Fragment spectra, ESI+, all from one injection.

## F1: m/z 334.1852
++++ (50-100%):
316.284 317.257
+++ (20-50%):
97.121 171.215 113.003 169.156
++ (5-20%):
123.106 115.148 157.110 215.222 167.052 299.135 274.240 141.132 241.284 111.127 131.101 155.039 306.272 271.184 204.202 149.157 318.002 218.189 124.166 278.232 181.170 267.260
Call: Best ion formula, uncertain: C15H28NO7+. A better scan would help confirm this. Retention time: 6.7 min.

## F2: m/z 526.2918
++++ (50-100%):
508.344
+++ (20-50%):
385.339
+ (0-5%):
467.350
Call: Best ion formula, uncertain: C30H36N7O2+. A better scan would help confirm this. Retention time: 6.8 min.

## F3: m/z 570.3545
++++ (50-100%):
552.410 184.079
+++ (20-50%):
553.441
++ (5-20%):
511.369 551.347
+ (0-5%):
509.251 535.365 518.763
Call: Best ion formula, uncertain: C30H53NO7P+. A better scan would help confirm this. Some main peaks are unassigned, so the spectrum may be mixed. Retention time: 6.8 min.

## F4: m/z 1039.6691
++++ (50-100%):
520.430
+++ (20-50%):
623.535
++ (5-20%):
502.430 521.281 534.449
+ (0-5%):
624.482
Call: Best ion formula, uncertain: C52H101N2O14P2+. A better scan would help confirm this. Some main peaks are unassigned, so the spectrum may be mixed. Retention time: 6.9 min.

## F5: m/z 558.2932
++++ (50-100%):
104.107 [C5H14NO+]
+++ (20-50%):
499.221 [C23H41KO7P+ (C3H9N lost)]
++ (5-20%):
558.289 [C26H50KNO7P+ precursor] 319.194
+ (0-5%):
502.259 443.187 133.086
Call: Tentatively the lipid LPC 18:2 (C26H50NO7P, [M+K]+). This ion alone may not settle the call. (p = 0.50). Retention time: 7.0 min.

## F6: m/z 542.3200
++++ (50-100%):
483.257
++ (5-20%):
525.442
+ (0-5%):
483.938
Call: The ion is C26H50NNaO7P+. A better scan would help confirm this. Some main peaks are unassigned, so the spectrum may be mixed. Retention time: 7.0 min.

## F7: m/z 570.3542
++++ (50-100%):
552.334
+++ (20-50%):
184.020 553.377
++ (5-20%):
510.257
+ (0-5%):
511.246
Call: Best ion formula, uncertain: C30H53NO7P+. A better scan would help confirm this. Some main peaks are unassigned, so the spectrum may be mixed. Retention time: 7.1 min.

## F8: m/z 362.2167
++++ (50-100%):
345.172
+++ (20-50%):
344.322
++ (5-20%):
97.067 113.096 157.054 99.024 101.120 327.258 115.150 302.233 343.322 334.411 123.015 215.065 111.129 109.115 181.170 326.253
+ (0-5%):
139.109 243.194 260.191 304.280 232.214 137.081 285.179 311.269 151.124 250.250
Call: The ion is C17H32NO7+. A better scan would help confirm this. Retention time: 7.1 min.

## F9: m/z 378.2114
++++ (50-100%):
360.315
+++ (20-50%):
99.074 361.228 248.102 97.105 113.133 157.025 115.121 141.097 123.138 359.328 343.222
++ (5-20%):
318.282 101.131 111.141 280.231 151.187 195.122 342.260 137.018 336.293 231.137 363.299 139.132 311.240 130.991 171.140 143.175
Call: Best ion formula, uncertain: C17H32NO8+. A better scan would help confirm this. Retention time: 7.1 min.

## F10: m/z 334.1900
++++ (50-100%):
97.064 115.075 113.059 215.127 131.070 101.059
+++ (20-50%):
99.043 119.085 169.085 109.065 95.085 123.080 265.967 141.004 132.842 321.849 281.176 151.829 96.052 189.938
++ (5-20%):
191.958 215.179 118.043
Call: Small ions: 131.070 C6H11O3+, 123.080 C8H11O+, 119.085 C9H11+, 115.075 C6H11O2+, 113.059 C6H9O2+, 109.065 C7H9O+, 101.059 C5H9O2+, 99.043 C5H7O2+, 97.064 C6H9O+. Retention time: 7.2 min.

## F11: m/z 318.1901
++++ (50-100%):
99.044 [C5H7O2+]
+++ (20-50%):
97.064 [C6H9O+] 157.086 [C8H13O3+] 115.075 [C6H11O2+]
++ (5-20%):
101.059 [C5H9O2+] 113.059 [C6H9O2+] 123.080 [C8H11O+] 95.085 [C7H11+] 318.194 141.091 [C8H13O2+]
+ (0-5%):
111.044 [C6H7O2+] 137.095 [C9H13O+] 169.086 [C9H13O3+] 145.049 [C6H9O4+] 125.059 [C7H9O2+] 111.080 [C7H11O+] 109.101
Call: C15H28NO6+; most likely C15H24O6 as [M+NH4]+. No structure assigned. (p = 0.88). Retention time: 7.2 min.
Possible structures for C15H24O6 [M+NH4]+ (probability): 11% CC=COC1C(C2COC(C)(C)O2)OC2OC(C)(C)OC21 | 89% none of these

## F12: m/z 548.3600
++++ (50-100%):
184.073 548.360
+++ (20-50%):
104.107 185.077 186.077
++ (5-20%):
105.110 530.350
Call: Tentatively the lipid LPC 20:3 (C28H52NO7P, [M+H]+). What was isolated is the M+2 isotope of that ion. (p = 0.61). Retention time: 7.3 min.

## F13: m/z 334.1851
++++ (50-100%):
97.064 [C6H9O+] 215.128 [C11H19O4+] 99.043 [C5H7O2+] 101.059 [C5H9O2+] 115.075 [C6H11O2+] 131.070 [C6H11O3+]
+++ (20-50%):
264.122 [C14H18NO4+ (CH10O3 lost)] 169.086 [C9H13O3+] 113.059 [C6H9O2+] 241.272 316.190 109.101 [C8H13+] 123.080 [C8H11O+]
++ (5-20%):
271.873 230.063 187.233 107.083 177.054 [C10H9O3+] 166.810 311.771
Call: The ion is C15H28NO7+. A better scan would help confirm this. (p = 0.95). Retention time: 7.4 min.

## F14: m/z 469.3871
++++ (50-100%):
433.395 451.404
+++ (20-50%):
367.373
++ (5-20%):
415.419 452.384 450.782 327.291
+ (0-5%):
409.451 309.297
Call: Best ion formula, uncertain: C28H53O5+. A better scan would help confirm this. Some main peaks are unassigned, so the spectrum may be mixed. Retention time: 7.5 min.

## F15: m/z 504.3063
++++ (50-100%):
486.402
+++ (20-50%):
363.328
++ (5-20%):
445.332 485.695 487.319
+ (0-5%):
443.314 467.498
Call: The ion is C25H47NO7P+. A better scan would help confirm this. Retention time: 7.5 min.

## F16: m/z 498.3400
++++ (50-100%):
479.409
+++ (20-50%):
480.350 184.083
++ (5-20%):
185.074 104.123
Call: Best ion formula, uncertain: C27H48NO7+. A better scan would help confirm this. Some main peaks are unassigned, so the spectrum may be mixed. Retention time: 7.5 min.

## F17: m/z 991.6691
++++ (50-100%):
496.410 [C26H59NO5P+]
+++ (20-50%):
599.492 [C32H73O5P2+]
++ (5-20%):
478.430 497.241 510.394 [C33H52NO3+] 600.413 [C29H64NO7P2+]
Call: Best ion formula, uncertain: C48H101N2O14P2+. (p = 0.68). Retention time: 7.5 min.

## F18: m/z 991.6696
++++ (50-100%):
496.359
+++ (20-50%):
599.457
++ (5-20%):
478.344 510.356 [C32H48NO4+]
Call: The ion is C48H101N2O14P2+. A better scan would help confirm this. (p = 0.97). Retention time: 7.7 min.

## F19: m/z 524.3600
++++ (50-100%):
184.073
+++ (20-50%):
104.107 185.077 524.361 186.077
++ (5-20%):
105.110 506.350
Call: The ion is C26H53NO7P+. Likely class: Glycerophospholipids. What was isolated is the M+2 isotope of that ion. (p = 0.97). Retention time: 7.8 min.

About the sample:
Species: Homo sapiens
Instrument: LTQ Velos ETD
Study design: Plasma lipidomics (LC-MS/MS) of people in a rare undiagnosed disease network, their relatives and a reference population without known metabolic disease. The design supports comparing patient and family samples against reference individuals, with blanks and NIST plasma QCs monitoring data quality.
Material: blood plasma
Method: LC-MS/MS lipidomics positive mode
Clinical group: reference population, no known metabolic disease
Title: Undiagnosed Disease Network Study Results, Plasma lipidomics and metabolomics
